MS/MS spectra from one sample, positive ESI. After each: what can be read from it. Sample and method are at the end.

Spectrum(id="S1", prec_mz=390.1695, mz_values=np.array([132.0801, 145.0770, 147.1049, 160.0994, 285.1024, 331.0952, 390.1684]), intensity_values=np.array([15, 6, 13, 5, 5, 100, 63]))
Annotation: Tentatively CCN(CC[N+](C)(C)C)c1ccc(N=Nc2ccc([N+](=O)[O-])cc2Cl)cc1 (C19H25ClN5O2, [M]+). Class: Benzene and substituted derivatives. Estimated probability 0.69. Retention time: 0.6 min.
Chance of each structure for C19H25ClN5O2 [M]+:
  CCN(CC[N+](C)(C)C)c1ccc(N=Nc2ccc([N+](=O)[O-])cc2Cl)cc1 (0.69)
  other (0.31)
Annotated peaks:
  132.0801 C9H10N+
  145.0770 C8H14Cl+
  147.1049 C10H13N+•
  331.0952 C16H16ClN4O2+ (C3H9N lost)
  390.1684 C19H25ClN5O2+ (precursor)

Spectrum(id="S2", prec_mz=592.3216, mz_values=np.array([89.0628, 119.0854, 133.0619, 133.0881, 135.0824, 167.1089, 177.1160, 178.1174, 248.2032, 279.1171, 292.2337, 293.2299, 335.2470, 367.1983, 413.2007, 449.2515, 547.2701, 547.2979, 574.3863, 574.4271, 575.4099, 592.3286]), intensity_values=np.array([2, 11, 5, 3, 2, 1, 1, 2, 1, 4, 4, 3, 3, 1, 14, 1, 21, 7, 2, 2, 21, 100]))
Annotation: Mass differences fit CH3NO to 547.2979. Fragments with one fitting formula: 119.0854 C9H11+. Retention time: 1.4 min.

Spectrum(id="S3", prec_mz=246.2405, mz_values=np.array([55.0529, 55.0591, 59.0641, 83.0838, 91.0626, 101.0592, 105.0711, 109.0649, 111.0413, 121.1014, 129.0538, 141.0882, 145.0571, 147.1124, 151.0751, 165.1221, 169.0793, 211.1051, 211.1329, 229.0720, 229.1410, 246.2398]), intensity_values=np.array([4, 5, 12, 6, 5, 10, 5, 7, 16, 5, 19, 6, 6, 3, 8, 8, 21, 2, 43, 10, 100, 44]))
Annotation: No annotation. Retention time: 1.5 min.

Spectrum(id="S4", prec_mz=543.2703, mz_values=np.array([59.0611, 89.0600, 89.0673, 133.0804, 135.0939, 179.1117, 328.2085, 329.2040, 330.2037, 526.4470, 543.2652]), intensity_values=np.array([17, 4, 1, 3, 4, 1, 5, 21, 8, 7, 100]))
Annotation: Fragments with one fitting formula: 89.0600 C4H9O2+, 59.0611 C2H7N2+. Retention time: 2.4 min.

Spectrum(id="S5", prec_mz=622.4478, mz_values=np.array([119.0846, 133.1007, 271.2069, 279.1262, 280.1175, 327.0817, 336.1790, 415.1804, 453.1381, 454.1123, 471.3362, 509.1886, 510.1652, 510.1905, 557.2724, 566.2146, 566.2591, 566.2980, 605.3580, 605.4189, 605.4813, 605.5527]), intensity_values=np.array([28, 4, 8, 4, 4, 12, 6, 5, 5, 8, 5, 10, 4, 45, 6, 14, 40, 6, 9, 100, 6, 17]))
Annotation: Mass differences fit NH3 to 605.4189. Fragments with one fitting formula: 119.0846 C9H11+. Retention time: 5.2 min.

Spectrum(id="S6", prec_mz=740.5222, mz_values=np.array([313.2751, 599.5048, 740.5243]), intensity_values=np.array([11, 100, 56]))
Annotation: A weak lead: PE 36:4, C41H74NO8P, [M+H]+. Estimated probability 0.52. Retention time: 6.5 min.
Annotated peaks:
  599.5048 C39H67O4+ (C2H8NO4P lost)
  740.5243 C41H75NO8P+ (precursor)

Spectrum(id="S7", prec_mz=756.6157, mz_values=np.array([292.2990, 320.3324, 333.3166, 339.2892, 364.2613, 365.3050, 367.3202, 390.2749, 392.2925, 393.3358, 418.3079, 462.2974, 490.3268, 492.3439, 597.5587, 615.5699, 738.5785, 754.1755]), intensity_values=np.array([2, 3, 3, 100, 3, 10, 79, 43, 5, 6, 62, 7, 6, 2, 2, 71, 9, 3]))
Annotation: Formula candidates: C47H82NO6+ 0.40. Retention time: 7.8 min.

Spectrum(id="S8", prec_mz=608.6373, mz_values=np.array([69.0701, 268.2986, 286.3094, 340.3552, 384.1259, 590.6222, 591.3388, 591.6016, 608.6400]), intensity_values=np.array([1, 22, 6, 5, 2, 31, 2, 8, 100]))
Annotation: Formula candidates: C40H82NO2+ 0.52. Assuming C40H82NO2+: peaks explained: 590.6222 C40H80NO+, 340.3552 C22H46NO+, 286.3094 C18H40NO+, 268.2986 C18H38N+. Retention time: 9.0 min.

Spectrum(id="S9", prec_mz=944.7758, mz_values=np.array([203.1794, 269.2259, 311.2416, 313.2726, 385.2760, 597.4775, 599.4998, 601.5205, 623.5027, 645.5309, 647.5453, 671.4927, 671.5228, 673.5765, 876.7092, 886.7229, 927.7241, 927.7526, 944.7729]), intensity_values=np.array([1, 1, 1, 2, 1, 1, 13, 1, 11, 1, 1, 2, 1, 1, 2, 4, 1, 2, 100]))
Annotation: Tentative composition C61H102NO6+. Class: Glycerolipids. Estimated probability 0.85. Retention time: 10.0 min.
Annotated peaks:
  203.1794 C15H23+
  269.2259 C20H29+
  313.2726 C19H37O3+
  599.4998 C39H67O4+
  623.5027 C41H67O4+
  671.4927 C44H65NO4+•
  671.5228 C42H71O6+
  673.5765 C43H77O5+
  876.7092 C56H94NO6+ (C5H8 lost)
  886.7229 C58H96NO5+ (C3H6O lost)
  944.7729 C61H102NO6+ (precursor)

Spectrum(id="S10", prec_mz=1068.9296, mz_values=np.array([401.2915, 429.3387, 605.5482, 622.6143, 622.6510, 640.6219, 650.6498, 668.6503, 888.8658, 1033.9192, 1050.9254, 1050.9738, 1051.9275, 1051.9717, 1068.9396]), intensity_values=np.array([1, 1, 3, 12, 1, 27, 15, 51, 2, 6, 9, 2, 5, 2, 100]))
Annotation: [M+H]+ of C64H123NO10; a weak lead is CCCCCCCCCCCC=CC(O)C(COC1OC(CO)C(O)C(O)C1OC(=O)CCCCCCCCCCCCCCC)NC(=O)C(O)CCCCCCCCCCCCCCCCCCCCCCCC or something close to it. Class: Sphingolipids. What was isolated is the M+2 isotope of that ion. Estimated probability 0.52. Retention time: 10.1 min.

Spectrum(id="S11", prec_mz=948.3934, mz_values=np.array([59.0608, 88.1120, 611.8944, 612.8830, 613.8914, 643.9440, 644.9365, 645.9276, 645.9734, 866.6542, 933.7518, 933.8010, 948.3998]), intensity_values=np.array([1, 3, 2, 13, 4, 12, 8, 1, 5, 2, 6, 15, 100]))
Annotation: Fragments with one fitting formula: 88.1120 C5H14N+, 59.0608 C2H7N2+. Retention time: 10.7 min.

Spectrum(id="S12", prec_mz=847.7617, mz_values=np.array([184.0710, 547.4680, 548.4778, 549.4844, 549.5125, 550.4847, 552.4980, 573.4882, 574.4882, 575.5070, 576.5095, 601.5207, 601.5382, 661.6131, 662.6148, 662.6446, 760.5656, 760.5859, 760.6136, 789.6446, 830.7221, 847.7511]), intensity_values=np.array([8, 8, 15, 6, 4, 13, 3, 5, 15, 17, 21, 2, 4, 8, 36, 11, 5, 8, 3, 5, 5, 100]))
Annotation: Tentative composition C53H100NO6+. What was isolated is the M+1 isotope of that ion. Retention time: 10.9 min.

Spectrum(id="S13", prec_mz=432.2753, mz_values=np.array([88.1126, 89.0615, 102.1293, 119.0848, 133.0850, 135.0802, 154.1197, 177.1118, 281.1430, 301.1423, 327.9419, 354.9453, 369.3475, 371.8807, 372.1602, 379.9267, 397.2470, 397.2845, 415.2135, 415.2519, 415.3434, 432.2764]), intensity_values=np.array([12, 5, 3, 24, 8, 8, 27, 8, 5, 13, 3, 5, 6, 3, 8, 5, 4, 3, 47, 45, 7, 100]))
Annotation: Fragments with one fitting formula: 119.0848 C9H11+, 88.1126 C5H14N+. Retention time: 12.0 min.

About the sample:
Organism: Mus musculus
Time: 16 weeks of age
Treatment: control diet
Strain: C57BL/6
Material: sciatic nerve
Dataset: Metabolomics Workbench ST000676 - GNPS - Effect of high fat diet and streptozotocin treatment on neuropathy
